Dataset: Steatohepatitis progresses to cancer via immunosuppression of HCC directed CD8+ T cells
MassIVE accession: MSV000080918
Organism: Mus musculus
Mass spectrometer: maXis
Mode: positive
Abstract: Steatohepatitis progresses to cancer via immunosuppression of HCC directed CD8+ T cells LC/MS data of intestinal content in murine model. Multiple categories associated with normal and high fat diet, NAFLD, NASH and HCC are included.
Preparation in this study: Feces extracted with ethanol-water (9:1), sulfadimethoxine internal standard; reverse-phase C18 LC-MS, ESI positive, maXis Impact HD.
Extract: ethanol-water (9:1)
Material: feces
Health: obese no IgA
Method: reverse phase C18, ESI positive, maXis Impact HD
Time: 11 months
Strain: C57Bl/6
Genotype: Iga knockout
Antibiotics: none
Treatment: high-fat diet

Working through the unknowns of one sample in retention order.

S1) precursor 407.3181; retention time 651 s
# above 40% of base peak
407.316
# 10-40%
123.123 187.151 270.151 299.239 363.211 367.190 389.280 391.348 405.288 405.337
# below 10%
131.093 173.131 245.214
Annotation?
Tentative composition C25H43O4+. Much of the strong signal is not assigned to this ion.

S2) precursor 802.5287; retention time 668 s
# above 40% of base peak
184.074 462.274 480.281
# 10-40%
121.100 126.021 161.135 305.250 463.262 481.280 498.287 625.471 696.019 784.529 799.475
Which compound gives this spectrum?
No confident match or formula.

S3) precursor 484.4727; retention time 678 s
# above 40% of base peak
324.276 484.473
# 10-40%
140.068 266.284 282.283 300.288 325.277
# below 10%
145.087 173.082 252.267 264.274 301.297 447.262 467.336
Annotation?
Tentative composition C30H62NO3+. A better scan would help confirm this.

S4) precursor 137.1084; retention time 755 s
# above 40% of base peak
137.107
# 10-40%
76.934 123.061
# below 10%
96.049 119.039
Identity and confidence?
Tentative composition C8H13N2+.

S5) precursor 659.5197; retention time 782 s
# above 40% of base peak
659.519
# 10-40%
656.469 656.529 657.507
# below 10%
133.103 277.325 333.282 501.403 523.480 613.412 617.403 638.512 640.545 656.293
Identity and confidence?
Tentative composition C39H72NaO6+. Another ion of the same compound would help confirm this.

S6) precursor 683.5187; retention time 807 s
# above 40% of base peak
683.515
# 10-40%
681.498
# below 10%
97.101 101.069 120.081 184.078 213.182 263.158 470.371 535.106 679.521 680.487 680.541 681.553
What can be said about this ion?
Small ions: 120.081 C8H10N+, 97.101 C7H13+.

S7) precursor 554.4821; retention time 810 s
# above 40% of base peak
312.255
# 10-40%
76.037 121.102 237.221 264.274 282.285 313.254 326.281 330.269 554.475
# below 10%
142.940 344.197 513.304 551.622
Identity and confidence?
Likely formula C33H63NO5 ([M+H]+, ion C33H64NO5+).
Ranked candidates for C33H63NO5 [M+H]+: 22% Topostin B-553, CCCCCCCCCCCCCC(CC(=O)NCC(=O)O)OC(=O)CCCCCCCCCCCC(C)C | 5% 2-(7-icosanoyloxyundecanoylamino)acetic acid, CCCCCCCCCCCCCCCCCCCC(=O)OC(CCCC)CCCCCC(=O)NCC(=O)O | 4% 2-(9-tetradecanoyloxyheptadecanoylamino)acetic acid, CCCCCCCCCCCCCC(=O)OC(CCCCCCCC)CCCCCCCC(=O)NCC(=O)O | 3% CC(C)CCCCCCCCCCCC(=O)OC(CCCCCCCCCCC(C)C)CC(=O)NCC(=O)O | 66% something else
Peak assignments: m/z 554.475 C33H64NO5+ precursor | m/z 312.255 C18H34NO3+ | m/z 237.221 C16H29O+ | m/z 121.102 C9H13+
